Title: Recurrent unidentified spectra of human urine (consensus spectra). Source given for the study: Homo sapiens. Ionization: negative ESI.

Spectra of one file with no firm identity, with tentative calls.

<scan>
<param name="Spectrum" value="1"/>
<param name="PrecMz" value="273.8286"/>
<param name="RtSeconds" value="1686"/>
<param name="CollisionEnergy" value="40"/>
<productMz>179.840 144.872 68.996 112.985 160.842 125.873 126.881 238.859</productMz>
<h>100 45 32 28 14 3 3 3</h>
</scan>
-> Likely inorganic or metal-containing ion.

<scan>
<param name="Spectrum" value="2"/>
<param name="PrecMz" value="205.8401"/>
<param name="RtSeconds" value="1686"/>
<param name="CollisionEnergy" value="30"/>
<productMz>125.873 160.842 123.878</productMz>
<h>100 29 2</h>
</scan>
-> Likely inorganic or metal-containing ion.

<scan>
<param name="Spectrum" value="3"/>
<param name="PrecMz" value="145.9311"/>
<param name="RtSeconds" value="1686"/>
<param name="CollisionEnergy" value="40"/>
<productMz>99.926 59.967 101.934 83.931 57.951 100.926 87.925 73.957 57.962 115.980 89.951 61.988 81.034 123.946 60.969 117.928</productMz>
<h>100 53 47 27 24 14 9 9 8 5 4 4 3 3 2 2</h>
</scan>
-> Likely inorganic or metal-containing ion. This scan alone may not settle the call.

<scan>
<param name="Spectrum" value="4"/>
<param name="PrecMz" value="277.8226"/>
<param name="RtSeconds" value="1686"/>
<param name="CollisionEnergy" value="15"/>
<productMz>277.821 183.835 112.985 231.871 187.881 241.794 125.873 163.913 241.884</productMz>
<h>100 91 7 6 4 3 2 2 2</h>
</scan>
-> Likely inorganic or metal-containing ion.

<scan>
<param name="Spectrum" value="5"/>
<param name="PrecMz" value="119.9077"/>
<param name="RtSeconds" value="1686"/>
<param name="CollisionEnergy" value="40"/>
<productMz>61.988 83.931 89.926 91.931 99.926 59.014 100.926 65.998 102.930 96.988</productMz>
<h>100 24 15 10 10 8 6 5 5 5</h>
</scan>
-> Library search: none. No confident formula. Precursor loses HCl to 83.931.

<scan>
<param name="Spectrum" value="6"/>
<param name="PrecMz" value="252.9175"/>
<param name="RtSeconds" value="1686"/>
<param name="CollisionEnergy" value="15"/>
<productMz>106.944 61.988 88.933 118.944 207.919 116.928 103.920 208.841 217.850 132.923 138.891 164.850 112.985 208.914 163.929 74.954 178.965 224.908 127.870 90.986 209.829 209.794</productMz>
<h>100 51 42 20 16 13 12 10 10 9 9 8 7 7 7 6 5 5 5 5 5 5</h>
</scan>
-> Likely inorganic or metal-containing ion.

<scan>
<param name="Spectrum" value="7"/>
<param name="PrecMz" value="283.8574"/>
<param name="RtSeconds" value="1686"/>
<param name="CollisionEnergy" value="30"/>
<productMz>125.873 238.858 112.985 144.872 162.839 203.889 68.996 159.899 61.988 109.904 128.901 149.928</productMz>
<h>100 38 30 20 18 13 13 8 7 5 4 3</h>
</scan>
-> Likely inorganic or metal-containing ion.

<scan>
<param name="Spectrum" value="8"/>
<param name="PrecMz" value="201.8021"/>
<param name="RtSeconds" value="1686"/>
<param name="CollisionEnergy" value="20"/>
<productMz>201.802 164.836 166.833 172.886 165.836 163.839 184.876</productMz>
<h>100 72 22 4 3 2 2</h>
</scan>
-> Likely inorganic or metal-containing ion.

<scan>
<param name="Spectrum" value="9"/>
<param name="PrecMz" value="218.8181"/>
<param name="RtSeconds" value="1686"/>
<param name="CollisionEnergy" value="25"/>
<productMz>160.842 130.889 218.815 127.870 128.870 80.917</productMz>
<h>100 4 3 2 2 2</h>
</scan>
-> Likely inorganic or metal-containing ion.

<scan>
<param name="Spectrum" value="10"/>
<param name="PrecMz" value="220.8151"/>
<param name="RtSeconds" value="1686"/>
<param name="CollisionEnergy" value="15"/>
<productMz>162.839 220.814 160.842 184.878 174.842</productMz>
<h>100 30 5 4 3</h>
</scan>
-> Likely inorganic or metal-containing ion. This scan alone may not settle the call.

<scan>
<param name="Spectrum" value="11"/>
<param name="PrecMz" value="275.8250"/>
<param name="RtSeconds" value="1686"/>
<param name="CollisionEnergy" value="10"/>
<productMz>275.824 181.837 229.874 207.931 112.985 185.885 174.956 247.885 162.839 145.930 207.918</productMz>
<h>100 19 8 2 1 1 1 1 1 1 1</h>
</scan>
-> Likely inorganic or metal-containing ion.

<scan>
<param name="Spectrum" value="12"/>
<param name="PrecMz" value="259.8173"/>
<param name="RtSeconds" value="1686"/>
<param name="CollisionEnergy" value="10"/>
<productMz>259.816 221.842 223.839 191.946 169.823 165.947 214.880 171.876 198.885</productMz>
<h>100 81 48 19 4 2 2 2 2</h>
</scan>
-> Likely inorganic or metal-containing ion.

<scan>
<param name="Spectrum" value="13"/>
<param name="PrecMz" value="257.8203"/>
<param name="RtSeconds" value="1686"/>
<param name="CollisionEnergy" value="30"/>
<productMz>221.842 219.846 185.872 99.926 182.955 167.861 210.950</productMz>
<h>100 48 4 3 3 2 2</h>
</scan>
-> Likely inorganic or metal-containing ion.

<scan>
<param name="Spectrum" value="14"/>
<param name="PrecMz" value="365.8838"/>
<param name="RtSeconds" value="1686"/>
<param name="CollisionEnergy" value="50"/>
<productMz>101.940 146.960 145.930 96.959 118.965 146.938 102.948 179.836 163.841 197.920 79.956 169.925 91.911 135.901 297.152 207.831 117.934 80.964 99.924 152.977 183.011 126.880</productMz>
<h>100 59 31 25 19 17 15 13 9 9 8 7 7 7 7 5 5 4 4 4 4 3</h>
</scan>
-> Likely inorganic or metal-containing ion.

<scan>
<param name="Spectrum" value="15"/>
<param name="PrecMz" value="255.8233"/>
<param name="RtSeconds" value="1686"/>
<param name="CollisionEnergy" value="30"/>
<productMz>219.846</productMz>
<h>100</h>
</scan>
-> Likely inorganic or metal-containing ion. This scan alone may not settle the call.

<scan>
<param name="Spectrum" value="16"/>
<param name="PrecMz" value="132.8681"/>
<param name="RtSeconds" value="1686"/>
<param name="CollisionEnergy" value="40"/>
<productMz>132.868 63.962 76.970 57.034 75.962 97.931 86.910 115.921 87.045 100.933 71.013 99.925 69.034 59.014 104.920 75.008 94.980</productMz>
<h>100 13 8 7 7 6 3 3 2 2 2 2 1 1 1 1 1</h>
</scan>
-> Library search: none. No confident formula.

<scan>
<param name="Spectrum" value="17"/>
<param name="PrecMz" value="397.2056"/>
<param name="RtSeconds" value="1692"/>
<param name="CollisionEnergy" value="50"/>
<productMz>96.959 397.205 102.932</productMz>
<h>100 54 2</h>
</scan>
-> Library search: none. Candidate ion formulas, none certain: C21H33O5S- (82% of fragment height).

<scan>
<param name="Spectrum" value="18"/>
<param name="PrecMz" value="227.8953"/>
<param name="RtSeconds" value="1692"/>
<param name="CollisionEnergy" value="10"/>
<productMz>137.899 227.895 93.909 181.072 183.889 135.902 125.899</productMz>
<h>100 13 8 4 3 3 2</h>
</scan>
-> Likely inorganic or metal-containing ion. This scan alone may not settle the call.

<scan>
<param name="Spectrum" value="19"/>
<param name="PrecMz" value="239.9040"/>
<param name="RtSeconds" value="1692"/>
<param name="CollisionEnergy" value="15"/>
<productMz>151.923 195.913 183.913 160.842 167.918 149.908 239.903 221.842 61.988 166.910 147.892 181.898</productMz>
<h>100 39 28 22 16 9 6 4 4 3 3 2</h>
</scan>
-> Likely inorganic or metal-containing ion.

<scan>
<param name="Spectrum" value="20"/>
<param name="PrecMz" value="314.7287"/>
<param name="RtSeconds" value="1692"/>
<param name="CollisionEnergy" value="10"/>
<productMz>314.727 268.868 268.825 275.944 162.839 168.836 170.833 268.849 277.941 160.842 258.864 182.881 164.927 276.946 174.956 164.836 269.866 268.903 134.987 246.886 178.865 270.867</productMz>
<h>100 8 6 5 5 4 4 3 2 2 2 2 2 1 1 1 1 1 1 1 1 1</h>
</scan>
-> Likely inorganic or metal-containing ion.

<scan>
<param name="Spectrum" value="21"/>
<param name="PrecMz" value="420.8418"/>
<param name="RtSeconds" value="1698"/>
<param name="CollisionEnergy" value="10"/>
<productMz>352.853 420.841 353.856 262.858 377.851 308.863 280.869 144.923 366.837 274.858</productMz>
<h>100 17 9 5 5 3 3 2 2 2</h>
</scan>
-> Likely inorganic or metal-containing ion.

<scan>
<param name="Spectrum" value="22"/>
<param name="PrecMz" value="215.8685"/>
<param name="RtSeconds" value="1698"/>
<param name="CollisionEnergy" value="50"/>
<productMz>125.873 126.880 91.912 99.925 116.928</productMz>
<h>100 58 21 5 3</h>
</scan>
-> Likely inorganic or metal-containing ion.
